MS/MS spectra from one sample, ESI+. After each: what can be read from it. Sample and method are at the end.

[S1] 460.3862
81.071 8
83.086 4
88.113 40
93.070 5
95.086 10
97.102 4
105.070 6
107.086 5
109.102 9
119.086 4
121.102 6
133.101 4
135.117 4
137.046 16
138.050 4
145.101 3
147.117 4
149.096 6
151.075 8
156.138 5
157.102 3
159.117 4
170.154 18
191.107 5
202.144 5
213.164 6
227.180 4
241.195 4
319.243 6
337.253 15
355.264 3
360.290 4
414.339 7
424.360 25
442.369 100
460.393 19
Small ions: 137.046 C5H5N4O+, 109.102 C8H13+, 95.086 C7H11+, 88.113 C5H14N+, 81.071 C6H9+. No confident formula. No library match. Retention 9.6 min.

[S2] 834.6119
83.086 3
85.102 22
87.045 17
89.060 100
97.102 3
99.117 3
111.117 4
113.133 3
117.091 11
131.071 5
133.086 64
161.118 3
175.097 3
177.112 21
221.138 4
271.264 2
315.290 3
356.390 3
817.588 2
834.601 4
Tentatively CCCCCCCCCCCCCOCCOCCOCCOCCOCCOCCOCCOCCOCCOCCOCCOCCOCCOCCO or a related isomer (C41H84O15, [M+NH4]+). Class: Organooxygen compounds. Confidence 0.51. Retention 9.6 min.
Candidates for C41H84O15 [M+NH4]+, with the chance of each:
- CCCCCCCCCCCCCOCCOCCOCCOCCOCCOCCOCCOCCOCCOCCOCCOCCOCCOCCO: 37%
- CC(C)CCCCCCCCCCOCCOCCOCCOCCOCCOCCOCCOCCOCCOCCOCCOCCOCCOCCO: 5%
- not listed: 58%

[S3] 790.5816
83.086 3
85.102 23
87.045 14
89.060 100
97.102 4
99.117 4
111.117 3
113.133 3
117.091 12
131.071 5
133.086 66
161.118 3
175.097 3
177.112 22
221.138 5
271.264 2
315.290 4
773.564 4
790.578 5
Small ions: 133.086 C6H13O3+, 117.091 C6H13O2+, 89.060 C4H9O2+, 87.045 C4H7O2+, 85.102 C6H13+. No confident formula. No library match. Retention 9.6 min.

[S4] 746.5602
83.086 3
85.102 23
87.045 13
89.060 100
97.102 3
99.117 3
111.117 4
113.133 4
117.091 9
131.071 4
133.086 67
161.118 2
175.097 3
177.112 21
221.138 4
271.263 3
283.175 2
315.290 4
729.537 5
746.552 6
Tentatively CCCCCCCCCCCCCOCCOCCOCCOCCOCCOCCOCCOCCOCCOCCOCCOCCO or a related isomer (C37H76O13, [M+NH4]+). Confidence 0.51. Retention 9.6 min.
Candidates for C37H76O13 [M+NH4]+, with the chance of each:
- CCCCCCCCCCCCCOCCOCCOCCOCCOCCOCCOCCOCCOCCOCCOCCOCCO: 37%
- CC(C)CCCCCCCCCCOCCOCCOCCOCCOCCOCCOCCOCCOCCOCCOCCOCCO: 4%
- not listed: 59%

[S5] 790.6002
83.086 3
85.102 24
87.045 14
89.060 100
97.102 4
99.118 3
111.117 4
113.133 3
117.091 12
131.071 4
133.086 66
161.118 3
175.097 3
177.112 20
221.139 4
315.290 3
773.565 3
Small ions: 133.086 C6H13O3+, 117.091 C6H13O2+, 89.060 C4H9O2+, 87.045 C4H7O2+, 85.102 C6H13+. No confident formula. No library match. Retention 9.7 min.

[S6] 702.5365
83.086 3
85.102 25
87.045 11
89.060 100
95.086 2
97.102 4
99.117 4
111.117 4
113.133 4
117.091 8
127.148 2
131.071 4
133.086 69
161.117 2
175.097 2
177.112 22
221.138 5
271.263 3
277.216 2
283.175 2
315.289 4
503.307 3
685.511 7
C35H76NO12+; most likely C35H72O12 as [M+NH4]+. No structure assigned. Confidence 0.80. Retention 9.7 min.
Candidates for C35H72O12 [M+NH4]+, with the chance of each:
- CCCCCCCCCCCCCOCCOCCOCCOCCOCCOCCOCCOCCOCCOCCOCCO: 47%
- CC(C)CCCCCCCCCCOCCOCCOCCOCCOCCOCCOCCOCCOCCOCCOCCO: 4%
- not listed: 49%

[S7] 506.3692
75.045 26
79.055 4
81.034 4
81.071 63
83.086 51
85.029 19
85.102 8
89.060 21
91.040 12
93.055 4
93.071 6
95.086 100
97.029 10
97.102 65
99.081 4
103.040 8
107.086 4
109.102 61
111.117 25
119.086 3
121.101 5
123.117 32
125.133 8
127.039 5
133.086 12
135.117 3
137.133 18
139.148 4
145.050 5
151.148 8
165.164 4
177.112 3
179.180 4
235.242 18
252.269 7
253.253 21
Small ions: 109.102 C8H13+, 97.102 C7H13+, 95.086 C7H11+, 83.086 C6H11+, 81.071 C6H9+. Tentative formulas, best first: C26H52NO8+ (score 0.81, explains 100%). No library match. Retention 9.7 min.

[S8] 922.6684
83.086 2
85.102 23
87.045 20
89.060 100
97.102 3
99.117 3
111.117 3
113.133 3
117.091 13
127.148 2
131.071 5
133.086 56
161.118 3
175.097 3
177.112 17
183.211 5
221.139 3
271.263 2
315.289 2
C45H96NO17+; most likely C45H92O17 as [M+NH4]+. No structure assigned. Class: Organooxygen compounds. Confidence 0.90. Retention 9.8 min.
Candidates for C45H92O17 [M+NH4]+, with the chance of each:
- CCCCCCCCCCOCC(C)OCC(C)OCC(C)OCCOCCOCCOCCOCCOCCOCCOCCOCCOCCOCCOCCOCCO (in silico): 17%
- not listed: 83%

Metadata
Organism: Mus musculus
MS platform: Q Exactive
Study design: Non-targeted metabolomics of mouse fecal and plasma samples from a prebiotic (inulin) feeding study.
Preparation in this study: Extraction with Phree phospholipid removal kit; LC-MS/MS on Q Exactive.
Treatment: inulin prebiotic
Material: feces
Extract: Phree phospholipid removal kit
Study: Plasma and Fecal Samples
